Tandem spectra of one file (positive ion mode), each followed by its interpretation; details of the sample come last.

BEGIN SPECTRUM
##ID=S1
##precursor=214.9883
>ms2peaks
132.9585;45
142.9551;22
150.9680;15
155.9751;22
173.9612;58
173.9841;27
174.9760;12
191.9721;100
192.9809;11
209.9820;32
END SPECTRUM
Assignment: Reads as inorganic or metal-containing ion. Estimated probability 0.80. Elutes at 850 s.

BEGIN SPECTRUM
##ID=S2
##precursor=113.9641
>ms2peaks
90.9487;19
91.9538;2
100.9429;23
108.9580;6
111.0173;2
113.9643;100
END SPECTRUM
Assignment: Reads as iron adduct ion (FeC2H4NO+). Estimated probability 0.96. Elutes at 850 s.

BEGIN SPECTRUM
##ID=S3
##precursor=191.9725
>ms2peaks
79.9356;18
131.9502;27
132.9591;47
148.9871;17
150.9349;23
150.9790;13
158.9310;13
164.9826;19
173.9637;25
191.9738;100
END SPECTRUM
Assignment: Reads as inorganic or metal-containing ion. Estimated probability 0.65. Elutes at 853 s.

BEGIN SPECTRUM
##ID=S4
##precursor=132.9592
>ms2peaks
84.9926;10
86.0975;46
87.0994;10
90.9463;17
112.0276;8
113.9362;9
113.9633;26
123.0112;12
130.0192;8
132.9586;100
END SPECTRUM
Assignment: Reads as iron adduct ion (FeC2H5O3+). Estimated probability 0.97. Elutes at 856 s.

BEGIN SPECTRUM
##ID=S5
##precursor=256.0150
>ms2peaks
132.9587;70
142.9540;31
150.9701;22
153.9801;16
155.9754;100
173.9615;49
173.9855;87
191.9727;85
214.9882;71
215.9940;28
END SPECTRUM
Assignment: Reads as inorganic or metal-containing ion. Estimated probability 0.80. Elutes at 858 s.

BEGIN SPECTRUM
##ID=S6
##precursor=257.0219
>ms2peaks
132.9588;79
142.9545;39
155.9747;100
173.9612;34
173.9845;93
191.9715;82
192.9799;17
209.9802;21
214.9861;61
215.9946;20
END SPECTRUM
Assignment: Reads as inorganic or metal-containing ion. Estimated probability 0.80. Elutes at 861 s.

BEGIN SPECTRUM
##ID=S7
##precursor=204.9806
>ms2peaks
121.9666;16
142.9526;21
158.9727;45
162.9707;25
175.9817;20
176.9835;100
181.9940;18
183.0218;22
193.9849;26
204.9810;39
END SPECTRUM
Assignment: Reads as inorganic or metal-containing ion. Estimated probability 0.65. Elutes at 862 s.

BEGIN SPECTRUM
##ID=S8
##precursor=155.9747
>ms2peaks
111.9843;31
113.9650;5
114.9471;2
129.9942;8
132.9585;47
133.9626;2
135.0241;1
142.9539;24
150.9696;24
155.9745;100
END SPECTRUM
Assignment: Reads as inorganic or metal-containing ion. Estimated probability 0.80. Elutes at 867 s.

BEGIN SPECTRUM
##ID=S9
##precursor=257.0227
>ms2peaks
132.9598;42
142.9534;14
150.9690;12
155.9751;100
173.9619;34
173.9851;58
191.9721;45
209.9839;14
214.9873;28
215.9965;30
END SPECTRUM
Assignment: Reads as inorganic or metal-containing ion. Estimated probability 0.80. Elutes at 867 s.

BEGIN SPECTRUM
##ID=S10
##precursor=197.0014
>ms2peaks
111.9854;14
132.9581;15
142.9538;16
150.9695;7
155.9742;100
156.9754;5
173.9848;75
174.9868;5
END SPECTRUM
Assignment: Reads as inorganic or metal-containing ion. Estimated probability 0.80. Elutes at 868 s.

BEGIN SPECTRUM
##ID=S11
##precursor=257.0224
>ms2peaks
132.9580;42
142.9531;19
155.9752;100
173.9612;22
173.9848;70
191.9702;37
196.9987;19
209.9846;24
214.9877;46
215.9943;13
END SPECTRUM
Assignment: Reads as inorganic or metal-containing ion. Estimated probability 0.80. Elutes at 870 s.

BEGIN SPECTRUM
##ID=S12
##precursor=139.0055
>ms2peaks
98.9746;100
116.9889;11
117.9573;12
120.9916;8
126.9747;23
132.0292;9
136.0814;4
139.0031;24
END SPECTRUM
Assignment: Ion formula probably C3H7O4S+. This scan alone may not settle the call. Estimated probability 0.58. Elutes at 874 s.
Chance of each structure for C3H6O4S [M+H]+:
- 4-methyl-1,3,2-dioxathiolane 2,2-dioxide, CC1COS(=O)(=O)O1 (0.05)
- 1,3,2-dioxathiane 2,2-dioxide, O=S1(=O)OCCCO1 (0.05)
- not listed (0.90)
Assigned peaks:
- 98.9746: H3O4S+ (loss of C3H4)

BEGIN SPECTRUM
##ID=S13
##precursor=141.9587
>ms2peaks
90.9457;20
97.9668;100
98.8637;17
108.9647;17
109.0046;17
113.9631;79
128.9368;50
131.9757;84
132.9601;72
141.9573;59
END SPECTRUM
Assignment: Reads as inorganic or metal-containing ion. Estimated probability 0.80. Elutes at 874 s.

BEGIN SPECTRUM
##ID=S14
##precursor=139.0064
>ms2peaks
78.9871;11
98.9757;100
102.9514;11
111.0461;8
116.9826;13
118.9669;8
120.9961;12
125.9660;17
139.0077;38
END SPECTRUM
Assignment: Reads as inorganic or metal-containing ion. Estimated probability 0.80. Elutes at 878 s.

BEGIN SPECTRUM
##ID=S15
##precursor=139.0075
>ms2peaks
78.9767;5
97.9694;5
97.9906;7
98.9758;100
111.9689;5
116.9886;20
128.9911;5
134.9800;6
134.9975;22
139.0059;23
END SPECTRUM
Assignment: Reads as inorganic or metal-containing ion. Estimated probability 0.80. Elutes at 879 s.

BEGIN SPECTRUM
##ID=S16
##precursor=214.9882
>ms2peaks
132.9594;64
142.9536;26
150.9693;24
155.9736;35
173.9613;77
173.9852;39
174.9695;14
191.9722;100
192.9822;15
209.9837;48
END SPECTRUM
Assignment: Reads as inorganic or metal-containing ion. Estimated probability 0.80. Elutes at 885 s.

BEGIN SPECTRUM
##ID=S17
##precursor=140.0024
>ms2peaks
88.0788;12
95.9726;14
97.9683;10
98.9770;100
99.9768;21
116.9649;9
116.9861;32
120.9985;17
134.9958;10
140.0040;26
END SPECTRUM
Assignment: Reads as inorganic or metal-containing ion. Estimated probability 0.80. Elutes at 885 s.

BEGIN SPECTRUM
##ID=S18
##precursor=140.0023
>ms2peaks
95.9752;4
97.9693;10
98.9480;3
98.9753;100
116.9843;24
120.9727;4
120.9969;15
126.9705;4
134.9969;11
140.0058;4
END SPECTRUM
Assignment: Reads as inorganic or metal-containing ion. Estimated probability 0.80. Elutes at 886 s.

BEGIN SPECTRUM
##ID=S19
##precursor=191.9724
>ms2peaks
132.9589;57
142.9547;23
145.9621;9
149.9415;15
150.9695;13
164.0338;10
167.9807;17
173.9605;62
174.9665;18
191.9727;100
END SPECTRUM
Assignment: Reads as inorganic or metal-containing ion. Estimated probability 0.65. Elutes at 888 s.

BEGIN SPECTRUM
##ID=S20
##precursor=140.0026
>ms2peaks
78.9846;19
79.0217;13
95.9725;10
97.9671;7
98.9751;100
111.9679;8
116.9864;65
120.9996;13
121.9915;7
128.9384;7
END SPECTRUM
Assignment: Reads as inorganic or metal-containing ion. Estimated probability 0.80. Elutes at 888 s.

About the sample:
Organism or sample type: Mus musculus
Mass spectrometer: Bruker impact HD (Q-TOF)
Study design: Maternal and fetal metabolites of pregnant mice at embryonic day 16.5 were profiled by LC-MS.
Sample metadata: time: embryonic day 16.5
Study: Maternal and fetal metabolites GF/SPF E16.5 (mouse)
Keywords: Fetomaternal, Germ-Free, Pregnancy, Microbiome
MassIVE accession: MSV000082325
